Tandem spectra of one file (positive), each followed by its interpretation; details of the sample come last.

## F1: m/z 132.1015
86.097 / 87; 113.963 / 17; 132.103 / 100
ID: Likely formula C6H13NO2 ([M+H]+, ion C6H14NO2+). Likely class: Carboxylic acids and derivatives. RT 0.5 min.
Annotated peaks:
  86.097 C5H12N+ loss of CH2O2
  132.103 precursor
Possible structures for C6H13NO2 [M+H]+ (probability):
  Leucine, CC(C)CC(N)C(=O)O, p=14%
  Isoleucine, CCC(C)C(N)C(=O)O, p=5%
  none of these, p=81%

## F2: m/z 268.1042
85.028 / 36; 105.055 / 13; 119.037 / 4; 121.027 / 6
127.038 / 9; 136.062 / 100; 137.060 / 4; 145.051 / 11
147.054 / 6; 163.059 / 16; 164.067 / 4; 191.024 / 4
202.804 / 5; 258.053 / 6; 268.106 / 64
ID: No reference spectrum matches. Candidate ion formulas, none certain: C9H18NO8+ (score 0.09, explains 75%). Neutral losses: C5H8O4 to 136.062. RT 0.5 min.

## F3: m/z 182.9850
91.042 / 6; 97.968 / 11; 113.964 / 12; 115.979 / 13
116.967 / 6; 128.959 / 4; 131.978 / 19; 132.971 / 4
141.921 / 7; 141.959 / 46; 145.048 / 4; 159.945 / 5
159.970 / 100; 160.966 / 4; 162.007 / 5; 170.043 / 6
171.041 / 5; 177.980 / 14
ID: Reads as inorganic or metal-containing ion. RT 0.5 min.

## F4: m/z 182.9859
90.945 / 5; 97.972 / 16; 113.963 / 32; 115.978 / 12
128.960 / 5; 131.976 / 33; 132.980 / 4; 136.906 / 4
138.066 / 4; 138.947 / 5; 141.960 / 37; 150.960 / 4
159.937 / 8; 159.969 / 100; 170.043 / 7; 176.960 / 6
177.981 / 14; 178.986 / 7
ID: Reads as inorganic or metal-containing ion. RT 0.5 min.

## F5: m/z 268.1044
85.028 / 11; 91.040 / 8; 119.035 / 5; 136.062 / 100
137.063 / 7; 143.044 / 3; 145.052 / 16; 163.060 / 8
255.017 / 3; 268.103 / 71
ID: [M+H]+ of C10H13N5O4; best candidate, uncertain: Adenosine, Nc1ncnc2c1ncn2C1OC(CO)C(O)C1O. RT 0.5 min.
Annotated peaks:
  85.028 C4H5O2+ loss of C6H9N5O2
  91.040 C3H7O3+ loss of C7H7N5O
  136.062 C5H6N5+ loss of C5H8O4
  163.060 C7H7N4O+ loss of C3H7NO3
  268.103 precursor
Possible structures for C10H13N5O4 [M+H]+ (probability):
  Adenosine, Nc1ncnc2c1ncn2C1OC(CO)C(O)C1O, p=50%
  none of these, p=50%

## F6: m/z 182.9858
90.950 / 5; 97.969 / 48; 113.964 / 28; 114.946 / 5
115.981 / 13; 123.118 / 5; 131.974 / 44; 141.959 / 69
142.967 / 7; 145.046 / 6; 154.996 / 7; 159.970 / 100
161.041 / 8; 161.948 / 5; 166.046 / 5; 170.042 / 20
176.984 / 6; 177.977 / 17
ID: Reads as inorganic or metal-containing ion. RT 0.5 min.

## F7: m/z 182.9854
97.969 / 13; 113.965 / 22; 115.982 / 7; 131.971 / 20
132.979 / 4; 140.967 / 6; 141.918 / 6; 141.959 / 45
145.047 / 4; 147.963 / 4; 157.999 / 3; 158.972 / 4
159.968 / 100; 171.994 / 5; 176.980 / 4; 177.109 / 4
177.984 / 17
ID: Reads as inorganic or metal-containing ion. RT 0.6 min.

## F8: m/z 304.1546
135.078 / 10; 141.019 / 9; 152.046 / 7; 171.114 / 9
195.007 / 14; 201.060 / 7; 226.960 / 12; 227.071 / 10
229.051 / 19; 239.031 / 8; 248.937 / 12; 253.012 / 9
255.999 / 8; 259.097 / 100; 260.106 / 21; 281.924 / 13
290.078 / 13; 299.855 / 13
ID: Tentative composition C17H22NO4+. RT 0.6 min.
Annotated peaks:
  141.019 C6H5O4+ loss of C11H17N
  227.071 C14H11O3+ loss of C3H11NO
  259.097 C15H15O4+ loss of C2H7N

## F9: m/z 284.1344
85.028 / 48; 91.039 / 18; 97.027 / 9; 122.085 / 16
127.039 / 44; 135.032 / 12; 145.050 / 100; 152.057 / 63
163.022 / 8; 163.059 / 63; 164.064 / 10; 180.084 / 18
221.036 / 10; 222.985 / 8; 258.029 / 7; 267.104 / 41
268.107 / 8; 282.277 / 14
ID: Tentative composition C10H22NO8+. This scan alone may not settle the call. RT 0.6 min.
Annotated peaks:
  85.028 C4H5O2+ loss of C6H17NO6
  91.039 C3H7O3+ loss of C7H15NO5
  127.039 C6H7O3+ loss of C4H15NO5
  145.050 C6H9O4+ loss of C4H13NO4
  163.059 C6H11O5+ loss of C4H11NO3

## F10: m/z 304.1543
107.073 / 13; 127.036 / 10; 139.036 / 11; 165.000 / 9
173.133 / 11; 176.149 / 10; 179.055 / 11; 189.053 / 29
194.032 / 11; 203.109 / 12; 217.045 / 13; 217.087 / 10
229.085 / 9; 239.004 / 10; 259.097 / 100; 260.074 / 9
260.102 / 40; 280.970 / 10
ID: Tentative composition C17H22NO4+. RT 0.6 min.
Annotated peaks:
  173.133 C13H17+ loss of C4H5NO4
  189.053 C11H9O3+ loss of C6H13NO
  229.085 C14H13O3+ loss of C3H9NO
  259.097 C15H15O4+ loss of C2H7N

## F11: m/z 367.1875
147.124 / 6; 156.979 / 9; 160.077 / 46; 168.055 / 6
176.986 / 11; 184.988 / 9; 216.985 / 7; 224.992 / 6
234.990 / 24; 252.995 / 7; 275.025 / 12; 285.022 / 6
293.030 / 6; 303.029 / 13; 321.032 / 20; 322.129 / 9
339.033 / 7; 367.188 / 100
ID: Composition C18H27N2O6+; not identified further. This scan alone may not settle the call. RT 0.6 min.

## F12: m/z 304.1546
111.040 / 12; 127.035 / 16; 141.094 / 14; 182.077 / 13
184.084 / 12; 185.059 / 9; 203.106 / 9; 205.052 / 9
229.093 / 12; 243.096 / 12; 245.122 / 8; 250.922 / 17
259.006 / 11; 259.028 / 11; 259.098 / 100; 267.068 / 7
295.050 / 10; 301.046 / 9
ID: Tentative composition C17H22NO4+. This scan alone may not settle the call. Much of the strong signal is not assigned to this ion. RT 0.6 min.

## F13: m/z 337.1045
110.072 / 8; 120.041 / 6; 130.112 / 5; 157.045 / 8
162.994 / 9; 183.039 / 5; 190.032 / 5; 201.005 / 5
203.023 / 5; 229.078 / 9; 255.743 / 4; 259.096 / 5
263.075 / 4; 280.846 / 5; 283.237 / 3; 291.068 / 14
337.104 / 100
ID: Composition C18H18NaO5+; not identified further. Another ion of the same compound would help confirm this. RT 0.6 min.

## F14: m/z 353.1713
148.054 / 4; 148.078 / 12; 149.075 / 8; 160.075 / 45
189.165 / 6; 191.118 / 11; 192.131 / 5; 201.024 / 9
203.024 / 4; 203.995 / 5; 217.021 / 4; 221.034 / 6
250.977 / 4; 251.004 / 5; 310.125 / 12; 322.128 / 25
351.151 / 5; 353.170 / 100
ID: Tentatively CNCCc1c[nH]c2ccc(OC3OC(CO)C(O)C(O)C3O)cc12 or a related isomer (C17H24N2O6, [M+H]+). This scan alone may not settle the call. RT 0.6 min.
Annotated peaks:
  160.075 C10H10NO+ loss of C7H15NO5
  189.165 C14H21+ loss of C3H4N2O6
  191.118 C11H15N2O+ loss of C6H10O5
  310.125 C15H20NO6+ loss of C2H5N
  322.128 C16H20NO6+ loss of CH5N
  353.170 precursor
Possible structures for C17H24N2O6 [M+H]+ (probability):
  CNCCc1c[nH]c2ccc(OC3OC(CO)C(O)C(O)C3O)cc12, p=58%
  CNCCc1c[nH]c2cc(OC3OC(CO)C(O)C(O)C3O)ccc12 (in silico), p=3%
  none of these, p=39%

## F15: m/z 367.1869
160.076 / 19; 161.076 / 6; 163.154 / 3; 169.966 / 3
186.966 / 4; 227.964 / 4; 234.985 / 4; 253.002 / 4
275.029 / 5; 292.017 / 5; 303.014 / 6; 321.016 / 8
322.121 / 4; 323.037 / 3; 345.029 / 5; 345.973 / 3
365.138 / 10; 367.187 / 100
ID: Composition C18H27N2O6+; not identified further. This scan alone may not settle the call. RT 0.6 min.

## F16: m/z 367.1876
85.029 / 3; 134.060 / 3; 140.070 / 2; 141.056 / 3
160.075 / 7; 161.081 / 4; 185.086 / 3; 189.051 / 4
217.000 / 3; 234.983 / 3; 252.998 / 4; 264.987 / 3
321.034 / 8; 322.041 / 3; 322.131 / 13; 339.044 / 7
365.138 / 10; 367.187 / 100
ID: Composition C18H27N2O6+; not identified further. This scan alone may not settle the call. RT 0.6 min.

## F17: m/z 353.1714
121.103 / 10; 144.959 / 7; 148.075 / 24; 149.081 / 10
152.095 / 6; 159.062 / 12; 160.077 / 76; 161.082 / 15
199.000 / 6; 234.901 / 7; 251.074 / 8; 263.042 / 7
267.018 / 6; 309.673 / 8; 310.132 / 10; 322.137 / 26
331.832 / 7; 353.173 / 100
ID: Composition C17H25N2O6+; not identified further. This scan alone may not settle the call. RT 0.6 min.

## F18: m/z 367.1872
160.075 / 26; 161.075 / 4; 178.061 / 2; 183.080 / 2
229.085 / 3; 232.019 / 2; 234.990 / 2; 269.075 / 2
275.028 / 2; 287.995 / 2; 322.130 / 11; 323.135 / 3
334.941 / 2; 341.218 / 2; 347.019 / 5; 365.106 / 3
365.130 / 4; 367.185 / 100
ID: Likely formula C18H26N2O6 ([M+H]+, ion C18H27N2O6+). This scan alone may not settle the call. RT 0.6 min.
Annotated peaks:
  160.075 C10H10NO+
  183.080 C13H11O+ loss of C5H16N2O5
  269.075 C11H13N2O6+ loss of C7H14
  322.130 C16H20NO6+ loss of C2H7N
  367.185 precursor
Possible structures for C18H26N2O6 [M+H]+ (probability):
  CN(C)CCc1c[nH]c2ccc(OC3OC(CO)C(O)C(O)C3O)cc12, p=48%
  CN(C)CCc1c[nH]c2cc(OC3OC(CO)C(O)C(O)C3O)ccc12, p=17%
  none of these, p=35%

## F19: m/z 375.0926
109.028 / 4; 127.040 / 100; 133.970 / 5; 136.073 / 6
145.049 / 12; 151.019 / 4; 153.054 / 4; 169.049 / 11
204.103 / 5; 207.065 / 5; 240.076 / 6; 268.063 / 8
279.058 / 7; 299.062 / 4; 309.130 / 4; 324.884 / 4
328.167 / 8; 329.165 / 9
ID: Tentative composition C15H19O11+. This scan alone may not settle the call. RT 0.7 min.
Annotated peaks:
  127.040 C6H7O3+
  145.049 C6H9O4+
  153.054 C8H9O3+
  169.049 C8H9O4+
  207.065 C11H11O4+ loss of C4H8O7

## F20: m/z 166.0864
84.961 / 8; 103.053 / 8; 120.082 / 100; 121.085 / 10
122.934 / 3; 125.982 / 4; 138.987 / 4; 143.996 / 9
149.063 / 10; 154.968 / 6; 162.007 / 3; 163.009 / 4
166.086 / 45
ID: Best structure, with high confidence: Phenylalanine, NC(Cc1ccccc1)C(=O)O (C9H11NO2, [M+H]+). Likely class: Carboxylic acids and derivatives. This scan alone may not settle the call. RT 0.7 min.
Annotated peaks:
  103.053 C8H7+ loss of CH5NO2
  120.082 C8H10N+ phenylalanine immonium
  166.086 precursor
Possible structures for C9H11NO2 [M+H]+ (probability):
  Phenylalanine, NC(Cc1ccccc1)C(=O)O, p=92%
  none of these, p=8%

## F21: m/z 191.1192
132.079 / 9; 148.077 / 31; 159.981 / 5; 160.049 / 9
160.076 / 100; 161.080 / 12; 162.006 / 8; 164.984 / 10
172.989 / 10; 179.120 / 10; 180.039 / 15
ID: Likely formula C11H14N2O ([M+H]+, ion C11H15N2O+). Likely class: Indoles and derivatives. This scan alone may not settle the call. RT 0.7 min.
Annotated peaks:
  132.079 C9H10N+ loss of C2H5NO
  148.077 C9H10NO+ loss of C2H5N
  160.076 C10H10NO+ loss of CH5N
Possible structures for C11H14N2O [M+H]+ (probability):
  N-Methylserotonin, CNCCc1c[nH]c2ccc(O)cc12, p=20%
  Norpsilocin, CNCCc1c[nH]c2cccc(O)c12, p=6%
  alline, CN1CCC2(O)c3ccccc3NC12, p=4%
  none of these, p=70%

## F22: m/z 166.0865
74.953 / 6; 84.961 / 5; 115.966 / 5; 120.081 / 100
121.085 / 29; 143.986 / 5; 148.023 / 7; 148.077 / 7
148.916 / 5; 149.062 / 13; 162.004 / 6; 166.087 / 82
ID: Likely Phenylalanine, NC(Cc1ccccc1)C(=O)O (C9H11NO2, [M+H]+). This scan alone may not settle the call. RT 0.7 min.
Annotated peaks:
  120.081 C8H10N+ phenylalanine immonium
  166.087 precursor
Possible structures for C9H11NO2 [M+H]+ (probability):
  Phenylalanine, NC(Cc1ccccc1)C(=O)O, p=77%
  none of these, p=23%

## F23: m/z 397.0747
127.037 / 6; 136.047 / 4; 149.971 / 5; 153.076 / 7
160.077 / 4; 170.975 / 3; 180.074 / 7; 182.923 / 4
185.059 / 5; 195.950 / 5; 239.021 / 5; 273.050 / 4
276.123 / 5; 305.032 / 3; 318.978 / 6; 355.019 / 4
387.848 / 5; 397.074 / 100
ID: Tentative composition C15H18NaO11+. This scan alone may not settle the call. RT 0.7 min.

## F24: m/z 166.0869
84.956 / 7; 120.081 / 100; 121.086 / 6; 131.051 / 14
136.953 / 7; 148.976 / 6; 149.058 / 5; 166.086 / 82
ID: Likely Phenylalanine, NC(Cc1ccccc1)C(=O)O (C9H11NO2, [M+H]+). This scan alone may not settle the call. RT 0.7 min.
Annotated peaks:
  120.081 C8H10N+ phenylalanine immonium
  166.086 precursor
Possible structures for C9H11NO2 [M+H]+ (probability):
  Phenylalanine, NC(Cc1ccccc1)C(=O)O, p=74%
  none of these, p=26%

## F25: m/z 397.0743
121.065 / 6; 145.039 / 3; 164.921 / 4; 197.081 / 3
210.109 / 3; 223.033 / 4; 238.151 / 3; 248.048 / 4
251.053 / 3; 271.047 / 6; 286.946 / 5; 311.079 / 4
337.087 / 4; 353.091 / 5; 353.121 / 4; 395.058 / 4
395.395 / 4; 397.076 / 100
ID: Tentative composition C15H18NaO11+. This scan alone may not settle the call. RT 0.8 min.

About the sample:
Organism or sample type: Citrus sinensis
Mass spectrometer: maXis 4G
Preparation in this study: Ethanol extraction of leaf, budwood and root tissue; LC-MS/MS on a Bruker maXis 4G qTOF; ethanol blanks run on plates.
Sample metadata: genotype: rootstock Swingle; setting: orchard grove; extract: ethanol; disease rating: 4.5; material: Budwood; health: Sick; strain: Valencia scion
Data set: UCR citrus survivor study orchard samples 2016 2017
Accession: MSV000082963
